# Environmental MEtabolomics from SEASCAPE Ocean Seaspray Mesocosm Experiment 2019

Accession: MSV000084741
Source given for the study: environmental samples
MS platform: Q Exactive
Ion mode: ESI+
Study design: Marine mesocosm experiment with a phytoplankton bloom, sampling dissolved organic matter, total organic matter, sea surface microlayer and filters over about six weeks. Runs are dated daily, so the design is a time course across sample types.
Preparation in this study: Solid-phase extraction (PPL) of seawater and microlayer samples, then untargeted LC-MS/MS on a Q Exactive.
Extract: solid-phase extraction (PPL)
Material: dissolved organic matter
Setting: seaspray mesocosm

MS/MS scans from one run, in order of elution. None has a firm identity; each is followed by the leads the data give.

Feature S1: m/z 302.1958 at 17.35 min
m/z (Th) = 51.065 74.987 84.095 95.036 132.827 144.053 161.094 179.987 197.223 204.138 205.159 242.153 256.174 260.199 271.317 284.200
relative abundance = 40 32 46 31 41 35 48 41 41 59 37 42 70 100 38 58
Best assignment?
Best ion formula, uncertain: C15H28NO5+. Another ion of the same compound would help confirm this.

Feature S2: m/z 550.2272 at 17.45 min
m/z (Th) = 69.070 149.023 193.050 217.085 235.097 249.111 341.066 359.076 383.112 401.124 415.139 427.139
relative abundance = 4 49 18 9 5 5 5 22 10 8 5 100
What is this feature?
Ion C27H36NO11+, likely [M+NH4]+ of C27H32O11; structure open. Some main peaks are unassigned, so the spectrum may be mixed.

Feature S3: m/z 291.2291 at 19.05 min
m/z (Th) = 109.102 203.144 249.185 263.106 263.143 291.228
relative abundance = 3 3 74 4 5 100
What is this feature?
The ion is C17H32NaO2+. Another ion of the same compound would help confirm this.

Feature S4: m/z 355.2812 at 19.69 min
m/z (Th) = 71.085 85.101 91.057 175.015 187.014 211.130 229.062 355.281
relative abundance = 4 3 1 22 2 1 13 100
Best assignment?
The ion is C19H40NaO4+. Another ion of the same compound would help confirm this.

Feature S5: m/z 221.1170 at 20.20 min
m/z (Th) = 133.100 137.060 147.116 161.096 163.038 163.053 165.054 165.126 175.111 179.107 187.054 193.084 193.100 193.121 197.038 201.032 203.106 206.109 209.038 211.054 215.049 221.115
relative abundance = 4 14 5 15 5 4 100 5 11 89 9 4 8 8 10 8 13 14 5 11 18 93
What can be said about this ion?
Ion C13H17O3+, likely [M+H]+ of C13H16O3; structure open. Confidence 0.77.
Peaks: 133.100 C10H13+ (loss of C3H4O3); 137.060 C8H9O2+ (loss of C5H8O); 147.116 C11H15+ (loss of C2H2O3); 161.096 C11H13O+ (loss of C2H4O2); 163.038 C9H7O3+ (loss of C4H10); 165.054 C9H9O3+ (loss of C4H8); 165.126 C11H17O+ (loss of C2O2); 175.111 C12H15O+ (loss of CH2O2); 179.107 C11H15O2+ (loss of C2H2O); 193.121 C12H17O2+ (loss of CO); 203.106 C13H15O2+ (loss of H2O); 221.115 C13H17O3+ precursor

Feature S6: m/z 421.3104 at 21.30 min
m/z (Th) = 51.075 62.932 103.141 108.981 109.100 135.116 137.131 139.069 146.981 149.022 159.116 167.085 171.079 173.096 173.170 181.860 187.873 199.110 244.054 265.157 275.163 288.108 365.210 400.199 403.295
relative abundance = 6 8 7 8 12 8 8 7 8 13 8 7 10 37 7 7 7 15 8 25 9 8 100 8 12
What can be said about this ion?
Best ion formula, uncertain: C29H41O2+. A better scan would help confirm this.
